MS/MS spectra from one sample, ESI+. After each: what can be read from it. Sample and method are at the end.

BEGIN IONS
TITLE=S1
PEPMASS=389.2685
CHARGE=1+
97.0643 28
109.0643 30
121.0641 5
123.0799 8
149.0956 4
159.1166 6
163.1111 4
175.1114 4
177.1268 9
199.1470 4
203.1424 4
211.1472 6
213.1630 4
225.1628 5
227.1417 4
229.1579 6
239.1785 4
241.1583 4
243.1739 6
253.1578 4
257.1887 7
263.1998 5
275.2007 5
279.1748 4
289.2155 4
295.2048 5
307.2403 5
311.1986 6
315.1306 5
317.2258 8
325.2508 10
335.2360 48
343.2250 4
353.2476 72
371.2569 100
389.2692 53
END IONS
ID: Tentatively 12beta-Hydroxy-3-oxochol-4-en-24-oic Acid, CC(CCC(=O)O)C1CCC2C3CCC4=CC(=O)CCC4(C)C3CC(O)C12C or a related isomer (C24H36O4, [M+H]+). Likely class: Steroids and steroid derivatives. It comes off at 490 s.
Possible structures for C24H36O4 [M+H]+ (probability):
12beta-Hydroxy-3-oxochol-4-en-24-oic Acid, CC(CCC(=O)O)C1CCC2C3CCC4=CC(=O)CCC4(C)C3CC(O)C12C, p=34%
6beta-Hydroxy-3-oxochol-4-en-24-oic Acid, CC(CCC(=O)O)C1CCC2C3CC(O)C4=CC(=O)CCC4(C)C3CCC12C, p=5%
something else, p=61%
Peak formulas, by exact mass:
389.2692 = precursor
371.2569 = C24H35O3+ loss of H2O
343.2250 = C22H31O3+ loss of C2H6O
335.2360 = C24H31O+ loss of 3 H2O
325.2508 = C23H33O+ loss of CH2O2 + H2O
317.2258 = C24H29+ loss of H8O4
311.1986 = C21H27O2+ loss of C3H10O2
307.2403 = C23H31+ loss of CH6O4
295.2048 = C21H27O+ loss of C3H10O3
263.1998 = C17H27O2+
257.1887 = C18H25O+
243.1739 = C17H23O+
229.1579 = C16H21O+
227.1417 = C16H19O+
225.1628 = C17H21+
211.1472 = C16H19+
177.1268 = C12H17O+
159.1166 = C12H15+
123.0799 = C8H11O+
121.0641 = C8H9O+
109.0643 = C7H9O+
97.0643 = C6H9O+

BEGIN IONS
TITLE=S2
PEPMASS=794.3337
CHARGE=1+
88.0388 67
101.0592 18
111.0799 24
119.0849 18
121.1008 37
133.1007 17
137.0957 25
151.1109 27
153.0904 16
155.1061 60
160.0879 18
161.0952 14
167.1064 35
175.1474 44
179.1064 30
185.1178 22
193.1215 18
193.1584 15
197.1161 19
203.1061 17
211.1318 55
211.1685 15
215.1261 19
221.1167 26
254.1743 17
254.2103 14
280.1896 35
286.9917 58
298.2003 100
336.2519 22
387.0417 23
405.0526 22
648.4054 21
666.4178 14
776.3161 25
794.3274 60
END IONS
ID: Small ions: 167.1064 C10H15O2+, 161.0952 C11H13O+, 155.1061 C9H15O2+, 153.0904 C9H13O2+, 151.1109 C10H15O+, 137.0957 C9H13O+, 133.1007 C10H13+, 121.1008 C9H13+, 119.0849 C9H11+, 111.0799 C7H11O+, 101.0592 C5H9O2+, 88.0388 C3H6NO2+. It comes off at 491 s.

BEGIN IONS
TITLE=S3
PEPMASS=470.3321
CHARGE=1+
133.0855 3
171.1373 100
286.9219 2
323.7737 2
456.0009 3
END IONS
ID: Best ion formula, uncertain: C22H48NO9+. This ion alone may not settle the call. It comes off at 492 s.
Peak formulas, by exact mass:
171.1373 = C10H19O2+

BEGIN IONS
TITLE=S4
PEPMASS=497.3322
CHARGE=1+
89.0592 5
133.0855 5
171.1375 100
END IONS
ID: Best ion formula, uncertain: C24H49O10+. It comes off at 495 s.
Peak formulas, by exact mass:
171.1375 = C10H19O2+
133.0855 = C6H13O3+
89.0592 = C4H9O2+

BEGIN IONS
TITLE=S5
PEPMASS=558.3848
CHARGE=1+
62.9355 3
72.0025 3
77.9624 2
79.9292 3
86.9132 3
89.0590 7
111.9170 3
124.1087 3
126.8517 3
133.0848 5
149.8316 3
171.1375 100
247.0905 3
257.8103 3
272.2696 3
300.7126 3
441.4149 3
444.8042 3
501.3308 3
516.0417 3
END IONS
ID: Ion C26H56NO11+, likely [M+NH4]+ of C26H52O11; structure open. Likely class: Fatty Acyls. This scan alone may not settle the call. It comes off at 496 s.
Possible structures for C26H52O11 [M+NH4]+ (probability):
COC(=O)CCCCCCCCOCCOCCOCCOCCOCCOCCOCCOCCO (in silico), p=14%
something else, p=86%
Peak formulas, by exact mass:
171.1375 = C10H19O2+
133.0848 = C6H13O3+
89.0590 = C4H9O2+

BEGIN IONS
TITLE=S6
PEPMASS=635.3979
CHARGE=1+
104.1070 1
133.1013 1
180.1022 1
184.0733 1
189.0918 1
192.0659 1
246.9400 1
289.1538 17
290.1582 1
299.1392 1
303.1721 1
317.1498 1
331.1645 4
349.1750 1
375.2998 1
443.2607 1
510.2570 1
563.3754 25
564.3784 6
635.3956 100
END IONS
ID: Best ion formula, uncertain: C30H60NaO12+. It comes off at 500 s.

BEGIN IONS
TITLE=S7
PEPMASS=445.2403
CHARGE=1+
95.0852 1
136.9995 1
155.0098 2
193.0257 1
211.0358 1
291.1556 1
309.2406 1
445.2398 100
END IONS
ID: Ion C20H38NaO9+, likely [M+Na]+ of C20H38O9; structure open. This ion alone may not settle the call. It comes off at 503 s.
Peak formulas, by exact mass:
445.2398 = precursor
309.2406 = C19H33O3+
95.0852 = C7H11+

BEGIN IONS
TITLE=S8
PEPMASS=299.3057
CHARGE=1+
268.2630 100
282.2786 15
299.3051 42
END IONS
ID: Tentatively N-[3-(methylamino)propyl]tetradecanamide, CCCCCCCCCCCCCC(=O)NCCCNC or a related isomer (C18H38N2O, [M+H]+). It comes off at 505 s.
Possible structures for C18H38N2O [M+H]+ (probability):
N-[3-(methylamino)propyl]tetradecanamide, CCCCCCCCCCCCCC(=O)NCCCNC, p=51%
something else, p=49%
Peak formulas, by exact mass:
299.3051 = precursor
282.2786 = C18H36NO+ loss of NH3
268.2630 = C17H34NO+ loss of CH5N

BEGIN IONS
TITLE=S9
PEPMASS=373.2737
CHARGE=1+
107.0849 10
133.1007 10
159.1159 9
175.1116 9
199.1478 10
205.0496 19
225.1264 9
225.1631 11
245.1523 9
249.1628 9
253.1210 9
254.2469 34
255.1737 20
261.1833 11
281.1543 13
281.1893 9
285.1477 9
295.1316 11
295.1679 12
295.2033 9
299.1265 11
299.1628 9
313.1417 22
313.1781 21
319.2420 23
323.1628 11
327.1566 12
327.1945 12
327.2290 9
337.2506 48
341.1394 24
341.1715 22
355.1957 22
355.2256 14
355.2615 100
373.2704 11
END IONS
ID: The ion is C24H37O3+. It comes off at 507 s.

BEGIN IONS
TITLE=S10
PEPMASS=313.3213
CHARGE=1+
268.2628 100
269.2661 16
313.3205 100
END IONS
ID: Tentatively N-[3-(dimethylamino)propyl]tetradecanamide, CCCCCCCCCCCCCC(=O)NCCCN(C)C or a related isomer (C19H40N2O, [M+H]+). It comes off at 508 s.
Possible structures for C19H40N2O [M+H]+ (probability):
N-[3-(dimethylamino)propyl]tetradecanamide, CCCCCCCCCCCCCC(=O)NCCCN(C)C, p=68%
something else, p=32%
Peak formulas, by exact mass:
313.3205 = precursor
268.2628 = C17H34NO+ loss of C2H7N

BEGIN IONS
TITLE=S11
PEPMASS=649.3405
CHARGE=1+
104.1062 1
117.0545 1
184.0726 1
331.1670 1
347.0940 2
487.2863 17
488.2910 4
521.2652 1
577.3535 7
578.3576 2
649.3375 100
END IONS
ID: Ion C29H54NaO14+, likely [M+Na]+ of C29H54O14; structure open. Likely class: Glycerolipids. It comes off at 513 s.
Peak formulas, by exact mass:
649.3375 = precursor
577.3535 = C27H54NaO11+ loss of C2O3
487.2863 = C23H44NaO9+
347.0940 = C12H20NaO10+

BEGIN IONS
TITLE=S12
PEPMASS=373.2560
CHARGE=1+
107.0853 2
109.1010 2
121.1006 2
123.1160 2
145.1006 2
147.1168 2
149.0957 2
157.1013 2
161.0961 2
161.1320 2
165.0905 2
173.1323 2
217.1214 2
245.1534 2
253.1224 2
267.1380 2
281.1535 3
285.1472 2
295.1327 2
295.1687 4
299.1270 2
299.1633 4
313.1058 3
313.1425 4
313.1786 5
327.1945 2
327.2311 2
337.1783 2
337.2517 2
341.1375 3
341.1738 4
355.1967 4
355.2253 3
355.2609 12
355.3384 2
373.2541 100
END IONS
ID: The ion is C18H38NaO6+. This ion alone may not settle the call. It comes off at 515 s.

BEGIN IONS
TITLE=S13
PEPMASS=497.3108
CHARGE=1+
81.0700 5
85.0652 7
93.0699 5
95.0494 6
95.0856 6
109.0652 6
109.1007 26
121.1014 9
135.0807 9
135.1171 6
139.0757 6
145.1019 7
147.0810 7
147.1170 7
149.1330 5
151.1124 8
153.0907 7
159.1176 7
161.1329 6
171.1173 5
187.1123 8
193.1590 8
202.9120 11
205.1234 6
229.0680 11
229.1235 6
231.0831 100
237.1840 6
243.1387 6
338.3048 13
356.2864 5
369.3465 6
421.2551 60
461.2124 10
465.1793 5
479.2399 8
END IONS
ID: Best ion formula, uncertain: C27H45O8+. This scan alone may not settle the call. It comes off at 517 s.

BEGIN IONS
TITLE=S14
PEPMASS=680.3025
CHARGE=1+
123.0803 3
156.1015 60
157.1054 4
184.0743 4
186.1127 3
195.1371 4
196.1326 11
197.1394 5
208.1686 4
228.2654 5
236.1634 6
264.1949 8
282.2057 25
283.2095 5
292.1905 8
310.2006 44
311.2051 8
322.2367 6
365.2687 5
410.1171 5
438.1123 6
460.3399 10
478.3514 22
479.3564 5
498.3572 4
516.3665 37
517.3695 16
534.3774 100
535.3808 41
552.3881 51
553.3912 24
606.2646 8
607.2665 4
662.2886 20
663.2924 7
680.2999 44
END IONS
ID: Precursor loses H2O to 662.2886. Small ions: 156.1015 C8H14NO2+. It comes off at 519 s.

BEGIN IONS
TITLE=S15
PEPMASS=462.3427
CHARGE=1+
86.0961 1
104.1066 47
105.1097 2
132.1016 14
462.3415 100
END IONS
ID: Tentatively LDGCC 14:0, CCCCCCCCCCCCCC(=O)OCC(O)COC(OCC[N+](C)(C)C)C(=O)[O-] or a related isomer (C24H47NO7, [M+H]+). It comes off at 523 s.
Possible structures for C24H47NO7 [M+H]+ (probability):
LDGCC 14:0, CCCCCCCCCCCCCC(=O)OCC(O)COC(OCC[N+](C)(C)C)C(=O)[O-], p=63%
something else, p=37%
Peak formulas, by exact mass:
462.3415 = precursor
132.1016 = C6H14NO2+
104.1066 = C5H14NO+

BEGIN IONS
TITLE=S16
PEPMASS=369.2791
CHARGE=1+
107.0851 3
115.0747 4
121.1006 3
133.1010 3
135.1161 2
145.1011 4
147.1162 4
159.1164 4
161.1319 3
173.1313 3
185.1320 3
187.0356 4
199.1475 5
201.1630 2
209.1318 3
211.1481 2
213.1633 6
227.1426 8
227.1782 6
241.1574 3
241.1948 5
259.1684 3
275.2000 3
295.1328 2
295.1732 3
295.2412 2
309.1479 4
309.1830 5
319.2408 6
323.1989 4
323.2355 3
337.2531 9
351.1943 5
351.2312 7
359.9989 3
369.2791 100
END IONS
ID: Ion C25H37O2+, likely [M+H-2H2O]+ of C25H40O4; structure open. Likely class: Steroids and steroid derivatives. It comes off at 531 s.
Peak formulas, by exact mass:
369.2791 = precursor
323.2355 = C23H31O+ loss of C2H6O
319.2408 = C24H31+ loss of CH6O2
295.2412 = C22H31+ loss of C3H6O2
275.2000 = C18H27O2+ loss of C7H10
259.1684 = C17H23O2+
241.1948 = C18H25+
241.1574 = C17H21O+
227.1782 = C17H23+
227.1426 = C16H19O+
213.1633 = C16H21+
211.1481 = C16H19+
209.1318 = C16H17+
201.1630 = C15H21+
199.1475 = C15H19+
185.1320 = C14H17+
173.1313 = C13H17+
161.1319 = C12H17+
159.1164 = C12H15+
147.1162 = C11H15+
145.1011 = C11H13+
135.1161 = C10H15+
133.1010 = C10H13+
121.1006 = C9H13+
115.0747 = C6H11O2+
107.0851 = C8H11+

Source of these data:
Source given for the study: environmental samples
Instrument: LTQ Orbitrap Elite
Study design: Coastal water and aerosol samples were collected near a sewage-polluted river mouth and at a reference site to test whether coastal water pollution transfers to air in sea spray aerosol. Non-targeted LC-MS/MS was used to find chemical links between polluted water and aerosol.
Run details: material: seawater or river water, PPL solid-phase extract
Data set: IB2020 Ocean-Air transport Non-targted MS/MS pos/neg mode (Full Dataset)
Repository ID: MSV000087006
